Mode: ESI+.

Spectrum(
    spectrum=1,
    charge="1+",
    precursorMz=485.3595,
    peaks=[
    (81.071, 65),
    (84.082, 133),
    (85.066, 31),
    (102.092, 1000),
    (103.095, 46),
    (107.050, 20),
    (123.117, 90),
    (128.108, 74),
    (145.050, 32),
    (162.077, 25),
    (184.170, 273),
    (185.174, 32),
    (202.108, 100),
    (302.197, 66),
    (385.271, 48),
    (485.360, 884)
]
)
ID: Tentatively CC1(C)CC(OC(=O)CCC(=O)OC2CC(C)(C)N(CCO)C(C)(C)C2)CC(C)(C)N1CCO or a related isomer (C26H48N2O6, [M+H]+). Confidence 0.52. It comes off at 5.4 min.
Possible structures for C26H48N2O6 [M+H]+ (probability): CC1(C)CC(OC(=O)CCC(=O)OC2CC(C)(C)N(CCO)C(C)(C)C2)CC(C)(C)N1CCO, p=0.30; CCON1C(C)(C)CC(OC(=O)CCC(=O)OC2CC(C)(C)N(OCC)C(C)(C)C2)CC1(C)C, p=0.03; CC1(C)CC(O)CC(C)(C)N1CCOC(=O)CCC(=O)OC1CC(C)(C)N(CCO)C(C)(C)C1 (in silico), p=0.03; CC(O)N1C(C)(C)CC(OC(=O)CCC(=O)OC2CC(C)(C)N(C(C)O)C(C)(C)C2)CC1(C)C, p=0.03; something else, p=0.61
Fragment ions: 81.071 C6H9+; 84.082 C5H10N+; 102.092 C5H12NO+; 123.117 C9H15+; 128.108 C7H14NO+; 184.170 C11H22NO+; 202.108 C9H16NO4+; 302.197 C15H28NO5+; 385.271 C20H37N2O5+; 485.360 C26H49N2O6+ (precursor)

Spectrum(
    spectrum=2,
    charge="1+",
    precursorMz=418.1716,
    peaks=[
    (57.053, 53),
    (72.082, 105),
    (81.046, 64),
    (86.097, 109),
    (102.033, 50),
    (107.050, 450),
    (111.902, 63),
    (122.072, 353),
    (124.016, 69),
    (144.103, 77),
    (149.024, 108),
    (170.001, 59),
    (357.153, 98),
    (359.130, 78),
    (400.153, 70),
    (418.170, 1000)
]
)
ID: By mass alone: 149.024 C8H5O3+, 144.103 C7H14NO2+, 122.072 C6H8N3+, 107.050 C7H7O+, 86.097 C5H12N+, 81.046 C4H5N2+, 72.082 C4H10N+. Possible markers: 149.024 (phthalate), 86.097 (leucine or isoleucine immonium). It comes off at 5.5 min.

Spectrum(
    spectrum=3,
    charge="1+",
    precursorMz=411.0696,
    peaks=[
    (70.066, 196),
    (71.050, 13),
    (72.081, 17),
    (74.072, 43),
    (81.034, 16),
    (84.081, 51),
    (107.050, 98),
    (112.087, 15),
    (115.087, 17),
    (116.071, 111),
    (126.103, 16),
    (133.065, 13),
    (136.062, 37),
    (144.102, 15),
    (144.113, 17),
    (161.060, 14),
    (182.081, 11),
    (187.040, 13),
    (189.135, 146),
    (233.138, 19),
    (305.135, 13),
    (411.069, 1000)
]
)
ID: By mass alone: 144.102 C7H14NO2+, 126.103 C6H12N3+, 116.071 C5H10NO2+, 115.087 C5H11N2O+, 112.087 C5H10N3+, 107.050 C7H7O+, 84.081 C5H10N+, 81.034 C5H5O+, 74.072 C2H8N3+, 72.081 C4H10N+, 71.050 C4H7O+. Possible markers: 84.081 (lysine or pipecolate immonium). It comes off at 5.5 min.

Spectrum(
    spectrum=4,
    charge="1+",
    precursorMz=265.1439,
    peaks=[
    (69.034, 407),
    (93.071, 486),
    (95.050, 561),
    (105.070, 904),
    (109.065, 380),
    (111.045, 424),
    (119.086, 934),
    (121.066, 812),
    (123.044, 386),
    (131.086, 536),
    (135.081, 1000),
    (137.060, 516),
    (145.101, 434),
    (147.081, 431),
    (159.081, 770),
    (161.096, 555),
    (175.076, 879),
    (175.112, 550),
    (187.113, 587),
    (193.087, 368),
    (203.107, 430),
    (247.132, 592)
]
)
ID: Neutral losses: C6H10O4 to 119.086. Tentative formulas, best first: C15H21O4+ (67% of fragment height). Assuming C15H21O4+: assigned ions: 203.107 C13H15O2+, 193.087 C11H13O3+, 187.113 C13H15O+, 175.112 C12H15O+, 175.076 C11H11O2+, 161.096 C11H13O+, 159.081 C11H11O+, 147.081 C10H11O+, 145.101 C11H13+, 137.060 C8H9O2+, 135.081 C9H11O+, 131.086 C10H11+, 123.044 C7H7O2+, 121.066 C8H9O+, 119.086 C9H11+, 111.045 C6H7O2+, 109.065 C7H9O+, 105.070 C8H9+, 95.050 C6H7O+, 93.071 C7H9+, 69.034 C4H5O+. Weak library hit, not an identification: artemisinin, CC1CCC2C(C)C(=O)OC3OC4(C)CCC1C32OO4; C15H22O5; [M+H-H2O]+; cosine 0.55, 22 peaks. It comes off at 5.5 min.

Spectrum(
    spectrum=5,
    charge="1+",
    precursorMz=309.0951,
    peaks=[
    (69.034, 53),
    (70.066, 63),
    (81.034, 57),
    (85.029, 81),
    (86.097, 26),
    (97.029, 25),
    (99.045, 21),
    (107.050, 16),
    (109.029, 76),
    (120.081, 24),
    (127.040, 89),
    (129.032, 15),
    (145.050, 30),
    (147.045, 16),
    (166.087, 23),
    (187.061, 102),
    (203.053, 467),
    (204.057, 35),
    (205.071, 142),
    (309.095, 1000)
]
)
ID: By mass alone: 145.050 C6H9O4+, 127.040 C6H7O3+, 120.081 C8H10N+, 109.029 C6H5O2+, 97.029 C5H5O2+, 86.097 C5H12N+, 85.029 C4H5O2+, 81.034 C5H5O+, 69.034 C4H5O+. It comes off at 5.5 min.

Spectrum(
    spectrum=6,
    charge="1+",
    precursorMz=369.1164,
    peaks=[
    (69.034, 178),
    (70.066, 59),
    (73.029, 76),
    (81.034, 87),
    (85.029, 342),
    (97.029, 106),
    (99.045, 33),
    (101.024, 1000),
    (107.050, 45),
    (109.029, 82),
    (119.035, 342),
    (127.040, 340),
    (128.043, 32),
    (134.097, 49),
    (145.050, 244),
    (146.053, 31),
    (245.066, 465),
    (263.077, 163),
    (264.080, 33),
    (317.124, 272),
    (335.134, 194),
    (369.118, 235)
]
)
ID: By mass alone: 145.050 C6H9O4+, 127.040 C6H7O3+, 119.035 C4H7O4+, 109.029 C6H5O2+, 101.024 C4H5O3+, 97.029 C5H5O2+, 85.029 C4H5O2+, 81.034 C5H5O+, 73.029 C3H5O2+. Tentative formulas, best first: C15H22NaO9+ (79% of fragment height). It comes off at 5.5 min.

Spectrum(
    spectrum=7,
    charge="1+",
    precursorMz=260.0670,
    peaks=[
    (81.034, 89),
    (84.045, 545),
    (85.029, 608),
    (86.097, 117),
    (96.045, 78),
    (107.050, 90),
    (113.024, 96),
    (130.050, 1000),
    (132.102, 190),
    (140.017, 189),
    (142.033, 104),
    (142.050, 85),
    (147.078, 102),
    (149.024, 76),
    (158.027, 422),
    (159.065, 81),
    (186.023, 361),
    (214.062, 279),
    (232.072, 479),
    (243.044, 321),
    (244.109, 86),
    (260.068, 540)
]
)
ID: Composition C12H10N3O4+; not identified further. A better scan would help confirm this. It comes off at 5.5 min.

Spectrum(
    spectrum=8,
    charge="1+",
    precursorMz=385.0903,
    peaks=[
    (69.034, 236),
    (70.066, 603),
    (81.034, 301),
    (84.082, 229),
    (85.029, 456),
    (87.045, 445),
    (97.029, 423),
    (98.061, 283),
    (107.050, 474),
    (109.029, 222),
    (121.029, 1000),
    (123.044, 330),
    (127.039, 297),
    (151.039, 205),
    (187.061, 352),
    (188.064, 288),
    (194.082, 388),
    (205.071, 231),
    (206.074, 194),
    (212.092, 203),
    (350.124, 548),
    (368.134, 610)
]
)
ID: By mass alone: 151.039 C8H7O3+, 127.039 C6H7O3+, 123.044 C7H7O2+, 109.029 C6H5O2+, 107.050 C7H7O+, 98.061 C5H8NO+, 97.029 C5H5O2+, 87.045 C4H7O2+, 85.029 C4H5O2+, 84.082 C5H10N+, 81.034 C5H5O+, 70.066 C4H8N+, 69.034 C4H5O+. Possible markers: 84.082 (lysine or pipecolate immonium), 70.066 (proline immonium). It comes off at 5.5 min.

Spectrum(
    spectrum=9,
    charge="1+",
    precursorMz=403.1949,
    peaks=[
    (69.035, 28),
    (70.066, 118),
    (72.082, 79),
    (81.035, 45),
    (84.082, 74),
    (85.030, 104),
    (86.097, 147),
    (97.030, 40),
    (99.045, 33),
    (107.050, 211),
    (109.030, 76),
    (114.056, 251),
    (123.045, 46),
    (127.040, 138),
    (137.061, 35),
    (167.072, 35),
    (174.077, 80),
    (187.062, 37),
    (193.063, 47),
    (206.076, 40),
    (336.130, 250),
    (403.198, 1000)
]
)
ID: By mass alone: 174.077 C7H12NO4+, 167.072 C9H11O3+, 127.040 C6H7O3+, 114.056 C5H8NO2+, 107.050 C7H7O+, 86.097 C5H12N+. Possible markers: 86.097 (leucine or isoleucine immonium). It comes off at 5.5 min.

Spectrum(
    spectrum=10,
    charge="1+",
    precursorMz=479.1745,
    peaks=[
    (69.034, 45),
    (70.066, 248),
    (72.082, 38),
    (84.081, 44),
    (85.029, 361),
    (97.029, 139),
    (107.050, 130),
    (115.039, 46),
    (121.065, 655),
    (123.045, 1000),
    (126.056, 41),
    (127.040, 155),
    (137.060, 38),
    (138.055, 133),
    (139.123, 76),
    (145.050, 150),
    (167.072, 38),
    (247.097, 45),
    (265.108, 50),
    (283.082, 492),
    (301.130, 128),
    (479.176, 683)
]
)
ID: By mass alone: 139.123 C8H15N2+, 127.040 C6H7O3+, 123.045 C7H7O2+, 121.065 C8H9O+, 107.050 C7H7O+, 97.029 C5H5O2+, 85.029 C4H5O2+. Tentative formulas, best first: C16H27N6O11+ (89% of fragment height). It comes off at 5.5 min.

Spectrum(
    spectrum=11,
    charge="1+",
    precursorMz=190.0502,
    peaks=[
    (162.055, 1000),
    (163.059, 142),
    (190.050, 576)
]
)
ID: Tentatively Kynurenic acid, O=C(O)c1cc(=O)c2ccccc2[nH]1 (C10H7NO3, [M+H]+). Confidence 0.65. It comes off at 5.5 min.
Possible structures for C10H7NO3 [M+H]+ (probability): Kynurenic acid, O=C(O)c1cc(=O)c2ccccc2[nH]1, p=0.65; 8-hydroxy-2-quinolinecarboxylic acid, O=C(O)c1ccc2cccc(O)c2n1, p=0.05; something else, p=0.30
Fragment ions: 162.055 C9H8NO2+ (loss of CO); 190.050 C10H8NO3+ (precursor)

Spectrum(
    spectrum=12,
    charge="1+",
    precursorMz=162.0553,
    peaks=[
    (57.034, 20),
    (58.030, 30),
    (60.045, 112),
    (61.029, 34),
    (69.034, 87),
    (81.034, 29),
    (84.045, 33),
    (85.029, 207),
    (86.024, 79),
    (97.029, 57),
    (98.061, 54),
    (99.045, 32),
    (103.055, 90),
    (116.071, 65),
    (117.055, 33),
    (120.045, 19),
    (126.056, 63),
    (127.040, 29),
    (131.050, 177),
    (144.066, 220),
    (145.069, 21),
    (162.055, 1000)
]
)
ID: Ion formula probably C9H8NO2+. It comes off at 5.5 min.

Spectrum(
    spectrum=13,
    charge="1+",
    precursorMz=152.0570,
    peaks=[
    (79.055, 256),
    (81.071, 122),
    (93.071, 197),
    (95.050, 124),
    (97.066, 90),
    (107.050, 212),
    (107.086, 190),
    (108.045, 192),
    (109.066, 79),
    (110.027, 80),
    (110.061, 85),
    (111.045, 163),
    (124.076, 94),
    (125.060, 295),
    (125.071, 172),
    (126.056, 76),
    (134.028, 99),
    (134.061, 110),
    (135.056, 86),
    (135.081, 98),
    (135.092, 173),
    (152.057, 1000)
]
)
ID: Ion formula probably C5H6N5O+. Much of the strong signal is not assigned to this ion. It comes off at 5.5 min.

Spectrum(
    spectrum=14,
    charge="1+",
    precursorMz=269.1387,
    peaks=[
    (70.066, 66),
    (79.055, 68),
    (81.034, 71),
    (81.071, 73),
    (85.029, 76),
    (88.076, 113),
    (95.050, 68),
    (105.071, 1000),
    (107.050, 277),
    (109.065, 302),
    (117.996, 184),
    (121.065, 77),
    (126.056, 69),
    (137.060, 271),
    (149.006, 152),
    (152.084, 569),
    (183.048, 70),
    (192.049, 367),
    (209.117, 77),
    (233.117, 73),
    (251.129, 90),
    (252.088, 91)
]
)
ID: Ion C14H21O5+, likely [M+H]+ of C14H20O5; structure open. Confidence 0.85. It comes off at 5.5 min.
Fragment ions: 79.055 C6H7+; 81.034 C5H5O+; 81.071 C6H9+; 85.029 C4H5O2+; 95.050 C6H7O+; 105.071 C8H9+; 107.050 C7H7O+; 109.065 C7H9O+; 121.065 C8H9O+; 137.060 C8H9O2+; 152.084 C9H12O2+•; 251.129 C14H19O4+ (loss of H2O)

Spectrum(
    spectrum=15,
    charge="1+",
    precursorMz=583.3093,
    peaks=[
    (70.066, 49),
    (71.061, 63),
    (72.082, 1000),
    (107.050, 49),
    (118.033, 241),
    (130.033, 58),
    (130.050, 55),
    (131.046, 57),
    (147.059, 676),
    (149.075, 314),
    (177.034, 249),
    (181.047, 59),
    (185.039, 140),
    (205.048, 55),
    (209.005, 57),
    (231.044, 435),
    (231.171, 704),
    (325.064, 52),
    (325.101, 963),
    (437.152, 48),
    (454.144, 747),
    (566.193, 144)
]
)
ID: By mass alone: 130.050 C5H8NO3+, 71.061 C3H7N2+. It comes off at 5.5 min.

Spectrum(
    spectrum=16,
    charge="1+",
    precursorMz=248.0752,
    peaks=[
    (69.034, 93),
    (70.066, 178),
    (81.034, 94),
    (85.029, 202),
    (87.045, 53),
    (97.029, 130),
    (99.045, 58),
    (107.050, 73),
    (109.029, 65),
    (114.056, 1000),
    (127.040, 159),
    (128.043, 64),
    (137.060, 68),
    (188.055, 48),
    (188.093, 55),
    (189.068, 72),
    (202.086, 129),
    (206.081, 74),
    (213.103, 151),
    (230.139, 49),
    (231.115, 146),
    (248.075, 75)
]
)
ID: Ion formula probably C12H11N2O4+. What was isolated is the M+1 isotope of that ion. It comes off at 5.5 min.

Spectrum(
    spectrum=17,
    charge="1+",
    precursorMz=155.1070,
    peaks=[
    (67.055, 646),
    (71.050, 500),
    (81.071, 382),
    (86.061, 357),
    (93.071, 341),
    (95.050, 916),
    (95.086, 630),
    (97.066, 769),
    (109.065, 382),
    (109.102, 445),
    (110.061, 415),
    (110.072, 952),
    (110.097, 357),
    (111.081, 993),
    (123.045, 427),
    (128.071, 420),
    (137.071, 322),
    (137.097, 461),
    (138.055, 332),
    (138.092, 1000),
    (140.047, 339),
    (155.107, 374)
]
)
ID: Composition C9H15O2+; not identified further. Confidence 0.99. It comes off at 5.5 min.
Possible structures for C9H14O2 [M+H]+ (probability): 5-pentyl-3H-furan-2-one, CCCCCC1=CCC(=O)O1, p=0.17; Octahydrocoumarin, trans-(-)-, O=C1CCC2CCCCC2O1, p=0.11; 6-methyl-2-prop-2-enyloxan-3-one, C=CCC1OC(C)CCC1=O, p=0.06; something else, p=0.66
Fragment ions: 67.055 C5H7+ (loss of C4H8O2); 71.050 C4H7O+ (loss of C5H8O); 81.071 C6H9+ (loss of C3H6O2); 93.071 C7H9+ (loss of C2H6O2); 95.050 C6H7O+ (loss of C3H8O); 95.086 C7H11+ (loss of C2H4O2); 97.066 C6H9O+ (loss of C3H6O); 109.065 C7H9O+ (loss of C2H6O); 109.102 C8H13+ (loss of CH2O2); 111.081 C7H11O+ (loss of C2H4O); 137.097 C9H13O+ (loss of H2O); 155.107 C9H15O2+ (precursor)

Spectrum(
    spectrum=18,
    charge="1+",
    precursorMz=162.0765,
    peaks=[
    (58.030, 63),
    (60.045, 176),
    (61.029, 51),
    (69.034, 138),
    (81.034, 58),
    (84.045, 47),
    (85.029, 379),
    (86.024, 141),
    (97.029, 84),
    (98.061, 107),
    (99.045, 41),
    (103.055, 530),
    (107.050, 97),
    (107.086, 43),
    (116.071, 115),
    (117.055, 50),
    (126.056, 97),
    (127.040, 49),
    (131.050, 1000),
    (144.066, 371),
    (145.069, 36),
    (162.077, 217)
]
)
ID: Composition C6H12NO4+; not identified further. It comes off at 5.5 min.

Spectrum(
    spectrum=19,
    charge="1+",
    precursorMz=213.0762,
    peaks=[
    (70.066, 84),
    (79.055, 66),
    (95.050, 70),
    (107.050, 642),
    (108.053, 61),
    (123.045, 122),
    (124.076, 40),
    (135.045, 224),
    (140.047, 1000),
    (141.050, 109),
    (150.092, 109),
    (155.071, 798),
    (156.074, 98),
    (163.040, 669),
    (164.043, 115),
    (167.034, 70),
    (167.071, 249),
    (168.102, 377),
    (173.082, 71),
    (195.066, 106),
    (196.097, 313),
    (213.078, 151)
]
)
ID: Tentatively Danielone, COc1cc(C(=O)CO)cc(OC)c1O or a related isomer (C10H12O5, [M+H]+). Confidence 0.51. It comes off at 5.5 min.
Possible structures for C10H12O5 [M+H]+ (probability): Danielone, COc1cc(C(=O)CO)cc(OC)c1O, p=0.28; something else, p=0.72
Fragment ions: 79.055 C6H7+; 95.050 C6H7O+; 107.050 C7H7O+; 123.045 C7H7O2+ (loss of C3H6O3); 135.045 C8H7O2+ (loss of C2H6O3); 140.047 C7H8O3+•; 155.071 C8H11O3+ (loss of C2H2O2); 163.040 C9H7O3+ (loss of CH6O2); 167.034 C8H7O4+ (loss of C2H6O); 167.071 C9H11O3+ (loss of CH2O2); 195.066 C10H11O4+ (loss of H2O); 213.078 C10H13O5+ (precursor)

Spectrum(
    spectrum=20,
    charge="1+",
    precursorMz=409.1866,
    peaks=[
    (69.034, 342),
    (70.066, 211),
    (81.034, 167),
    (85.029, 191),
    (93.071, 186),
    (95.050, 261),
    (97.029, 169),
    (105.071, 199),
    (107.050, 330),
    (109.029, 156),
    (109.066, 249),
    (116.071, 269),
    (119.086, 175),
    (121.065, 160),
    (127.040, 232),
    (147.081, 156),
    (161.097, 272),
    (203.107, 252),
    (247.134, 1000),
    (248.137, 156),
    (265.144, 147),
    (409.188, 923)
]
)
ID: Neutral losses: C6H10O5 to 247.134. By mass alone: 161.097 C11H13O+, 127.040 C6H7O3+, 121.065 C8H9O+, 119.086 C9H11+, 116.071 C5H10NO2+, 109.066 C7H9O+, 109.029 C6H5O2+, 107.050 C7H7O+, 105.071 C8H9+, 97.029 C5H5O2+, 95.050 C6H7O+, 93.071 C7H9+, 85.029 C4H5O2+, 81.034 C5H5O+. It comes off at 5.6 min.

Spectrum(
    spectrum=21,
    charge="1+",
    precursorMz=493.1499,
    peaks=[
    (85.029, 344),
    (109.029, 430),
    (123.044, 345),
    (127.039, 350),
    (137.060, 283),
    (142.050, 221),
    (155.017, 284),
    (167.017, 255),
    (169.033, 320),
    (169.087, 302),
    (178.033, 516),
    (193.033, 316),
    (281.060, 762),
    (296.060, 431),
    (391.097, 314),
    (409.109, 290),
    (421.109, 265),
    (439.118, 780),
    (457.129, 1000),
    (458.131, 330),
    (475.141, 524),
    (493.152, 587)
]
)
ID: Neutral losses: H2O to 475.141, 2 H2O to 457.129. By mass alone: 142.050 C6H8NO3+, 127.039 C6H7O3+, 109.029 C6H5O2+, 85.029 C4H5O2+. Tentative formulas, best first: C19H29N2O11S+ (91% of fragment height). It comes off at 5.6 min.

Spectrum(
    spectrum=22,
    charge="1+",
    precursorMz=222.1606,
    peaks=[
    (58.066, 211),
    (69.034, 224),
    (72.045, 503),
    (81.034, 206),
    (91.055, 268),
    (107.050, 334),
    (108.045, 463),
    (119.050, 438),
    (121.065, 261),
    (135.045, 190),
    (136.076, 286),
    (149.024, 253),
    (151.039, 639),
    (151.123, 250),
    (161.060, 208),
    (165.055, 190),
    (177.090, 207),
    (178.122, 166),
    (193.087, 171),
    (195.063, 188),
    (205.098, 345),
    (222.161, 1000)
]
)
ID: Ion formula probably C12H20N3O+. A better scan would help confirm this. Confidence 0.85. It comes off at 5.6 min.
Fragment ions: 58.066 C3H8N+; 69.034 C4H5O+; 72.045 C3H6NO+; 81.034 C5H5O+; 91.055 C7H7+; 107.050 C7H7O+; 108.045 C6H6NO+; 119.050 C8H7O+; 121.065 C8H9O+; 136.076 C8H10NO+ (loss of C4H10N2); 151.123 C9H15N2+ (loss of C3H5NO); 222.161 C12H20N3O+ (precursor)

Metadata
Species: Cyrtopodium glutiniferum
Mass spectrometer: Q Exactive Plus
Study design: Extracts of the orchid Cyrtopodium glutiniferum from the Brazilian Atlantic Forest were profiled by LC-MS for bioprospecting of potentially therapeutic compounds. Runs come from two sample groups, each with three samples injected in triplicate.
Preparation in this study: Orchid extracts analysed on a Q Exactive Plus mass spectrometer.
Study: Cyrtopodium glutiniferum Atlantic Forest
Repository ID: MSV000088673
